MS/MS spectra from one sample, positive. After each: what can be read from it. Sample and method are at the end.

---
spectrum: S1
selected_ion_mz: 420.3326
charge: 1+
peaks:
  229.144: 999  # C12H21O4+ loss of C10H25NO2
  259.154: 330
  125.096: 131  # C8H13O+
  97.065: 102  # C6H9O+
  59.049: 82  # C3H7O+
  203.128: 80  # C10H19O4+
  97.102: 78  # C7H13+
  215.128: 77  # C11H19O4+
  99.044: 73  # C5H7O2+
  123.081: 56
  113.060: 48  # C6H9O2+
  107.086: 47  # C8H11+
  71.086: 45  # C5H11+
  101.060: 42  # C5H9O2+
  271.191: 41
  83.086: 41  # C6H11+
  55.055: 40  # C4H7+
  111.081: 40
  57.070: 40
  95.086: 39
  115.076: 37
  109.101: 36
Interpretation: [M+NH4]+ of C22H42O6; a weak lead is Bis(2-butoxyethyl) decanedioate, CCCCOCCOC(=O)CCCCCCCCC(=O)OCCOCCCC or something close to it. Class: Fatty Acyls. Estimated probability 0.59. Observed at 10.6 min.

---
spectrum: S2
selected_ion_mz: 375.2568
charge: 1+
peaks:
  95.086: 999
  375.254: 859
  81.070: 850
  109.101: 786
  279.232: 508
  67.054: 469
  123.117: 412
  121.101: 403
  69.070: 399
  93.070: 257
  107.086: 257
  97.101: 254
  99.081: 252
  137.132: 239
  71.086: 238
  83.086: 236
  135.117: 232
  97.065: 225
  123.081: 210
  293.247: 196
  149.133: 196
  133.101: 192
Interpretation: Tentative formulas, best first: C20H39O4S+ (score 0.54, explains 100%). Top candidate: [M+H]+ of C20H38O4S. Under C20H39O4S+: main product ions: 293.247 C19H33O2+, 279.232 C18H31O2+, 149.133 C11H17+, 137.132 C10H17+, 135.117 C10H15+, 133.101 C10H13+, 123.117 C9H15+, 109.101 C8H13+, 107.086 C8H11+, 99.081 C6H11O+, 97.101 C7H13+, 97.065 C6H9O+, 95.086 C7H11+, 93.070 C7H9+, 83.086 C6H11+, 81.070 C6H9+, 71.086 C5H11+, 69.070 C5H9+, 67.054 C5H7+. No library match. Observed at 10.6 min.

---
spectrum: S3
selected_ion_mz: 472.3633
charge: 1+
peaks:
  236.056: 999
  144.066: 945
  176.038: 683
  109.101: 650  # C8H13+
  440.242: 636
  95.086: 590  # C7H11+
  405.300: 417  # C25H41O4+ loss of CH9NO2
  373.274: 392  # C24H37O3+ loss of C2H13NO3
  121.101: 369
  81.070: 358  # C6H9+
  69.070: 340  # C5H9+
  123.081: 340
  123.117: 301  # C9H15+
  97.065: 299  # C6H9O+
  222.040: 292
  83.086: 287  # C6H11+
  391.285: 278  # C24H39O4+ loss of C2H11NO2
  107.086: 269  # C8H11+
  135.117: 268  # C10H15+
  111.081: 240  # C7H11O+
  149.133: 227  # C11H17+
  135.011: 220
Interpretation: The ion is C26H50NO6+. This scan alone may not settle the call. Estimated probability 0.97. Observed at 10.6 min.

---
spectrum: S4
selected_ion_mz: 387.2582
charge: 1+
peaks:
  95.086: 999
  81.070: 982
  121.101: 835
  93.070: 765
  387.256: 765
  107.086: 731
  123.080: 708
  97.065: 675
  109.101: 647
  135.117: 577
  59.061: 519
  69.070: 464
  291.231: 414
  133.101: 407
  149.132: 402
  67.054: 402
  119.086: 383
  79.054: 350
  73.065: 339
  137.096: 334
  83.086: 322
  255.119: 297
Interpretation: By mass alone: 149.132 C11H17+, 137.096 C9H13O+, 135.117 C10H15+, 133.101 C10H13+, 119.086 C9H11+, 109.101 C8H13+, 107.086 C8H11+, 97.065 C6H9O+, 95.086 C7H11+, 93.070 C7H9+, 83.086 C6H11+, 81.070 C6H9+, 79.054 C6H7+, 73.065 C4H9O+, 69.070 C5H9+, 67.054 C5H7+, 59.061 C2H7N2+. No formula scored well. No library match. Observed at 11.0 min.

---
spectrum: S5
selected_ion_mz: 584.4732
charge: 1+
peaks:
  89.060: 999  # C4H9O2+
  133.086: 645  # C6H13O3+
  371.228: 291  # C16H35O9+
  177.112: 223  # C8H17O4+
  109.101: 97  # C8H13+
  95.086: 93  # C7H11+
  123.081: 91
  112.087: 89
  57.070: 81  # C4H9+
  71.086: 76  # C5H11+
  87.092: 74
  130.086: 72
  97.065: 66  # C6H9O+
  69.070: 66  # C5H9+
  87.044: 61  # C4H7O2+
  85.101: 56  # C6H13+
  59.061: 55
  123.117: 54  # C9H15+
  83.086: 53  # C6H11+
  105.070: 51  # C8H9+
  107.071: 49  # C4H11O3+
  81.070: 49  # C6H9+
Interpretation: [M+NH4]+ of C30H62O9; a weak lead is CCCCCCCCCCCCCCOCCOCCOCCOCCOCCOCCOCCOCCO or something close to it. Class: Organooxygen compounds. Estimated probability 0.65. Observed at 11.0 min.
Chance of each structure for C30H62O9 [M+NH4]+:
  CCCCCCCCCCCCCCOCCOCCOCCOCCOCCOCCOCCOCCO, p=65%
  other, p=35%

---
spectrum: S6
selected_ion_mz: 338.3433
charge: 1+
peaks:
  338.342: 999  # C22H44NO+ (precursor)
  83.086: 498  # C6H11+
  97.102: 453  # C7H13+
  69.070: 394  # C5H9+
  95.086: 354  # C7H11+
  57.070: 350  # C4H9+
  321.316: 303  # C22H41O+ loss of NH3
  81.070: 280  # C6H9+
  71.086: 256  # C5H11+
  303.305: 232  # C22H39+ loss of H2O + NH3
  109.101: 225  # C8H13+
  111.117: 216  # C8H15+
  121.101: 203
  135.117: 197  # C10H15+
  114.092: 188  # C6H12NO+
  97.065: 182  # C6H9O+
  55.055: 159  # C4H7+
  149.132: 145  # C11H17+ loss of C11H27NO
  111.081: 144  # C7H11O+
  85.101: 140  # C6H13+
  100.076: 135  # C5H10NO+
  67.054: 119  # C5H7+
Interpretation: Ion C22H44NO+, likely [M+H]+ of C22H43NO; structure open. Class: Fatty Acyls. Estimated probability 0.94. Observed at 11.1 min.

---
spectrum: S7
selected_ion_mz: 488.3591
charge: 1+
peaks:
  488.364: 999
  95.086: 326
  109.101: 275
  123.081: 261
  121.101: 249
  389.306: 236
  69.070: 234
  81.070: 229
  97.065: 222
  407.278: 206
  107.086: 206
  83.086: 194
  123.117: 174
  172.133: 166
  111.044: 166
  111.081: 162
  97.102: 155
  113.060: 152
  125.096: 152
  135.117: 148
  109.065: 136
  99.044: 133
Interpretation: Tentative formulas, best first: C26H50NO7+ (score 0.83, explains 100%). Under C26H50NO7+: main product ions: 407.278 C24H39O5+, 389.306 C25H41O3+, 172.133 C9H18NO2+, 135.117 C10H15+, 125.096 C8H13O+, 123.117 C9H15+, 113.060 C6H9O2+, 111.081 C7H11O+, 111.044 C6H7O2+, 109.101 C8H13+, 109.065 C7H9O+, 107.086 C8H11+, 99.044 C5H7O2+, 97.102 C7H13+, 97.065 C6H9O+, 95.086 C7H11+, 83.086 C6H11+, 81.070 C6H9+, 69.070 C5H9+. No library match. Observed at 10.5 min.

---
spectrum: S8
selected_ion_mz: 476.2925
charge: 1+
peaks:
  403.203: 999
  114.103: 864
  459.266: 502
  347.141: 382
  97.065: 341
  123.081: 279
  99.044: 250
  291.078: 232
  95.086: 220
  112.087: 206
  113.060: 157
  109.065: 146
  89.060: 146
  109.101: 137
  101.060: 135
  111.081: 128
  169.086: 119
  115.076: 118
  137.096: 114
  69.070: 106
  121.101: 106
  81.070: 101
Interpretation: Losses from the precursor: NH3 to 459.266. By mass alone: 115.076 C6H11O2+, 114.103 C5H12N3+, 113.060 C6H9O2+, 112.087 C5H10N3+, 111.081 C7H11O+, 109.101 C8H13+, 109.065 C7H9O+, 101.060 C5H9O2+, 99.044 C5H7O2+, 97.065 C6H9O+, 95.086 C7H11+, 89.060 C4H9O2+, 81.070 C6H9+, 69.070 C5H9+. Tentative formulas, best first: C29H38N3O3+ (score 0.38, explains 95%); C24H43N3NaO3S+ (score 0.09, explains 100%). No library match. Observed at 11.0 min.

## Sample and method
Listed for the study as a whole: environmental samples, Synechococcus
Instrument: Q Exactive
Material: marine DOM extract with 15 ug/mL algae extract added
Method: positive mode, Q Exactive, MS2 DDA
Title: DOM LCMS Interlab Ring Trial - Lab 2
Tags: Interlab DOM LCMS ring trial
Accession: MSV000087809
